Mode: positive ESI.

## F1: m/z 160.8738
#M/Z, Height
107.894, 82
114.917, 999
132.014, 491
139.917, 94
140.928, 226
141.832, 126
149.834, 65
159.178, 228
Likely inorganic or metal-containing ion. (p = 0.65). It comes off at 228 s.

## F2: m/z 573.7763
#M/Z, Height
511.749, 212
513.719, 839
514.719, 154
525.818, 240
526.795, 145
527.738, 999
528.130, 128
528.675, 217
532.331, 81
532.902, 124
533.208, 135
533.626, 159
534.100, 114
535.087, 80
Likely inorganic or metal-containing ion. (p = 0.65). It comes off at 1129 s.

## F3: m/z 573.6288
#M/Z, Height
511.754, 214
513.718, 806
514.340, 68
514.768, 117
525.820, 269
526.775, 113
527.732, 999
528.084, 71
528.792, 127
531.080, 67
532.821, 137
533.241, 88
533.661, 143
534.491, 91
Likely inorganic or metal-containing ion. (p = 0.65). It comes off at 1135 s.

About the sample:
Species: Fungi
Instrument: amaZon X
Preparation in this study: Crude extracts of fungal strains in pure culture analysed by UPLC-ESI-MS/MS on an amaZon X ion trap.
Run details: setting: root endosphere isolate; material: crude extract of pure fungal culture; method: UPLC-ESI-MS/MS, amaZon X
Data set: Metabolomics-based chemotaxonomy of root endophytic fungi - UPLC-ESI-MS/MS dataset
Keywords: Endophytes, Fungi
